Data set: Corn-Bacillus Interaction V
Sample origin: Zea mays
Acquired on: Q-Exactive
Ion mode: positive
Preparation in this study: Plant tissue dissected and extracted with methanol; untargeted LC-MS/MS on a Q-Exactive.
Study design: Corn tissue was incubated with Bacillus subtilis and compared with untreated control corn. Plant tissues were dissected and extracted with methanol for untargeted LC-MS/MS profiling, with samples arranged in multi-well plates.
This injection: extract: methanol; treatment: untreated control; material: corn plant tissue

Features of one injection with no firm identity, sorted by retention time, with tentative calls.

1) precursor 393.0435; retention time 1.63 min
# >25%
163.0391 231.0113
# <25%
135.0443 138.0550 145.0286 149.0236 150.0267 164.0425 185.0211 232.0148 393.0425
[M+Na]+ of C15H14O11; best candidate, uncertain: 2-O-Caffeoylhydroxycitric acid, O=C(O)CC(O)(C(=O)O)C(OC(=O)C=Cc1ccc(O)c(O)c1)C(=O)O. (p = 0.59).
Peaks:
  393.0425 C15H14NaO11+ (precursor)
  231.0113 C6H8NaO8+
  185.0211 C9H6NaO3+
  163.0391 C9H7O3+
  145.0286 C9H5O2+
Possible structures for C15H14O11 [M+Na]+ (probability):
  2-O-Caffeoylhydroxycitric acid, O=C(O)CC(O)(C(=O)O)C(OC(=O)C=Cc1ccc(O)c(O)c1)C(=O)O, p=0.59
  something else, p=0.41

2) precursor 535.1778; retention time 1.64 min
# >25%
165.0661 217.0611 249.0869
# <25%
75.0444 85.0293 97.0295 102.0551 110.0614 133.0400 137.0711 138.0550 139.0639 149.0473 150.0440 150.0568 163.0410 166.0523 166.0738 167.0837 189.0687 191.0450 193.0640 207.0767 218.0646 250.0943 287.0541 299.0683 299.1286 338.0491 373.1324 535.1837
Low-mass fragments fit 138.0550 C7H8NO2+, 137.0711 C7H9N2O+, 102.0551 C4H8NO2+, 75.0444 C3H7O2+.

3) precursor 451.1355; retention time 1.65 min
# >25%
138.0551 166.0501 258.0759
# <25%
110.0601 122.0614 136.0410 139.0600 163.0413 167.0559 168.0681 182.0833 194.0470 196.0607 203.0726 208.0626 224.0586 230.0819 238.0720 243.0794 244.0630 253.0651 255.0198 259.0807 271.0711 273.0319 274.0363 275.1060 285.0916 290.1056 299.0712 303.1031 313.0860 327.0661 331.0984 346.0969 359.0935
Best ion formula, uncertain: C20H23N2O10+. (p = 0.59).
Peaks:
  299.0712 C8H15N2O10+
  271.0711 C14H11N2O4+
  258.0759 C14H12NO4+
  238.0720 C11H12NO5+
  230.0819 C13H12NO3+
  196.0607 C9H10NO4+
  166.0501 C8H8NO3+
  138.0551 C7H8NO2+
  110.0601 C6H8NO+

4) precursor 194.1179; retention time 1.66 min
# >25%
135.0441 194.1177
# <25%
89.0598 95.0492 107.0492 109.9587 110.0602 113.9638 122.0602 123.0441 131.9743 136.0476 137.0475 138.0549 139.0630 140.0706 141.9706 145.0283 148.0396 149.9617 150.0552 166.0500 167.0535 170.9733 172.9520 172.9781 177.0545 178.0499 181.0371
Ion C11H16NO2+, likely [M+H]+ of C11H15NO2; structure open. (p = 0.72).
Peaks:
  194.1177 C11H16NO2+ (precursor)
  150.0552 C8H8NO2+ (loss of C3H8)
  140.0706 C7H10NO2+ (loss of C4H6)
  135.0441 C8H7O2+ (loss of C3H9N)
  123.0441 C7H7O2+ (loss of C4H9N)
  122.0602 C7H8NO+ (loss of C4H8O)
  110.0602 C6H8NO+ (loss of C5H8O)
  107.0492 C7H7O+ (loss of C4H9NO)
  95.0492 C6H7O+ (loss of C5H9NO)

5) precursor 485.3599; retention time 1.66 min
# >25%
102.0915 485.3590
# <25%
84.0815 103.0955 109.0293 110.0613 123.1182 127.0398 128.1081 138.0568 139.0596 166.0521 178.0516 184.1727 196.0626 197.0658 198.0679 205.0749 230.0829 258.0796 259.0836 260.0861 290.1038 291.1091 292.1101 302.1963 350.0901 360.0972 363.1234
[M+H]+ of C26H48N2O6; best candidate, uncertain: CC1(C)CC(OC(=O)CCC(=O)OC2CC(C)(C)N(CCO)C(C)(C)C2)CC(C)(C)N1CCO. (p = 0.66).
Peaks:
  485.3590 C26H49N2O6+ (precursor)
  302.1963 C15H28NO5+
  166.0521 C11H6N2+•
  102.0915 C5H12NO+
  84.0815 C5H10N+
Possible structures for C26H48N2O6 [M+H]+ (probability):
  CC1(C)CC(OC(=O)CCC(=O)OC2CC(C)(C)N(CCO)C(C)(C)C2)CC(C)(C)N1CCO, p=0.66
  CCON1C(C)(C)CC(OC(=O)CCC(=O)OC2CC(C)(C)N(OCC)C(C)(C)C2)CC1(C)C, p=0.04
  something else, p=0.30

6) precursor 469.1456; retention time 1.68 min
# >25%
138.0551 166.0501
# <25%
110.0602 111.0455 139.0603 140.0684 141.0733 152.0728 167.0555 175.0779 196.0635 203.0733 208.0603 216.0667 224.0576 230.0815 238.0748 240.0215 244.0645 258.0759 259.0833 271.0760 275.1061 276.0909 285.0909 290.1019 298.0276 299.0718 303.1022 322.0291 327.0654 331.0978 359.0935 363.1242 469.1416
Reads as metal adduct ion. (p = 0.52)

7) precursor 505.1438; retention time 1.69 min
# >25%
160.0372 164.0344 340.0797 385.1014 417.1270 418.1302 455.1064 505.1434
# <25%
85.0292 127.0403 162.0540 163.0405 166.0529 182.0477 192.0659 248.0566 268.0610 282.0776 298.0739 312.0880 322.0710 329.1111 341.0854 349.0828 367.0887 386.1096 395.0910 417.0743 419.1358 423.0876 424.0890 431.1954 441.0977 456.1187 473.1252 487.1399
Losses from the precursor: C6H8O6 to 329.1111. Low-mass fragments fit 85.0292 C4H5O2+. Ranked ion formulas (unconfirmed): C27H25N2O6S+ (score 0.21, explains 87%).

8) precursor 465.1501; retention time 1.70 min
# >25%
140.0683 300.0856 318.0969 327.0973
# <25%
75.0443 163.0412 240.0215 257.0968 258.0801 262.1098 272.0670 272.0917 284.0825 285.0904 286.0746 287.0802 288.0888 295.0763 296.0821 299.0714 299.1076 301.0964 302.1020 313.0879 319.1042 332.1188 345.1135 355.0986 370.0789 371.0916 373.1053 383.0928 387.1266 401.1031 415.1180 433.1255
Losses from the precursor: CH4O to 433.1255. Low-mass fragments fit 75.0443 C3H7O2+.

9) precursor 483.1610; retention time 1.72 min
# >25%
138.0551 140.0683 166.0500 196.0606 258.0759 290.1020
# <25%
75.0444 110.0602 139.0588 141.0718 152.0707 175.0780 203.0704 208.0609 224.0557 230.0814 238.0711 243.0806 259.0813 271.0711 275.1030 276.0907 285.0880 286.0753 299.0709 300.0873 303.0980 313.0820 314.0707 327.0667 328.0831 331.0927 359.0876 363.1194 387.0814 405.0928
Best ion formula, uncertain: C21H27N2O11+. (p = 0.62).
Peaks:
  405.0928 C18H17N2O9+ (loss of C3H10O2)
  387.0814 C18H15N2O8+ (loss of C3H12O3)
  363.1194 C17H19N2O7+
  331.0927 C16H15N2O6+
  327.0667 C9H15N2O11+
  314.0707 C9H16NO11+
  303.0980 C15H15N2O5+
  300.0873 C16H14NO5+
  299.0709 C8H15N2O10+
  290.1020 C15H16NO5+
  285.0880 C15H13N2O4+
  275.1030 C14H15N2O4+
  271.0711 C14H11N2O4+
  258.0759 C14H12NO4+
  243.0806 C18H11O+
  238.0711 C11H12NO5+
  230.0814 C13H12NO3+
  224.0557 C10H10NO5+
  208.0609 C10H10NO4+
  203.0704 C12H11O3+
  196.0606 C9H10NO4+
  166.0500 C8H8NO3+
  152.0707 C8H10NO2+
  138.0551 C7H8NO2+
  110.0602 C6H8NO+
  75.0444 C3H7O2+

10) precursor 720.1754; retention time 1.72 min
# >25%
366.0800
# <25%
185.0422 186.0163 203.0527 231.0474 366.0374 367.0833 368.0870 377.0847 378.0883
Ranked ion formulas (unconfirmed): C30H35NNaO18+ (score 0.36, explains 100%).

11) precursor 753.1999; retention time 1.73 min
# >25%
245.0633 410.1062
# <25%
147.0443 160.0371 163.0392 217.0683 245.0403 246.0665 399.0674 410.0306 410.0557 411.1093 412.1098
Ranked ion formulas (unconfirmed): C35H38NaO17+ (score 0.29, explains 97%).

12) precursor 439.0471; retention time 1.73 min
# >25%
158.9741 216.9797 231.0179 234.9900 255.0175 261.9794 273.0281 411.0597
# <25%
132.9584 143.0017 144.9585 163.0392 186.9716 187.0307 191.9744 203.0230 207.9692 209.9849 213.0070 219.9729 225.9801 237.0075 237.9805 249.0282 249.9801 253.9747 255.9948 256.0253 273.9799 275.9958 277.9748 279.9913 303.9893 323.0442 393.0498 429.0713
Ranked ion formulas (unconfirmed): C14H19N2O10S2+ (score 0.32, explains 91%).

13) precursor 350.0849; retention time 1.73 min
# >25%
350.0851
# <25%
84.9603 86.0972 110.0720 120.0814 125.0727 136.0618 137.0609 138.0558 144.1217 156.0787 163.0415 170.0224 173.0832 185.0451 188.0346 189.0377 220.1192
The ion is C14H17NNaO8+. This scan alone may not settle the call.

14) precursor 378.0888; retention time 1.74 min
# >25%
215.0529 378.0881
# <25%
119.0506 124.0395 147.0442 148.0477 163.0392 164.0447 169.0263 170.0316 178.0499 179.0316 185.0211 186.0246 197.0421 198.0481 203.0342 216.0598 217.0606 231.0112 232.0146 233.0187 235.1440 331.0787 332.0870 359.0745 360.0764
[M+Na]+ of C16H18O9; best candidate, uncertain: Chlorogenic Acid, O=C(C=Cc1ccc(O)c(O)c1)OC1CC(O)(C(=O)O)CC(O)C1O. What was isolated is the M+1 isotope of that ion. (p = 0.50)

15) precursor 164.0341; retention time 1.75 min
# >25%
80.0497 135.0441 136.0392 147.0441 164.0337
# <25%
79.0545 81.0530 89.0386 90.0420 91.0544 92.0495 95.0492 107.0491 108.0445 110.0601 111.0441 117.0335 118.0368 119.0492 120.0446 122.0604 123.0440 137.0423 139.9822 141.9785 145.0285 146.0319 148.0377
Best ion formula, uncertain: C8H6NO3+. (p = 0.78).
Peaks:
  164.0337 C8H6NO3+ (precursor)
  136.0392 C7H6NO2+ (loss of CO)
  108.0445 C6H6NO+ (loss of C2O2)
  89.0386 C7H5+ (loss of CHNO3)
  80.0497 C5H6N+ (loss of C3O3)
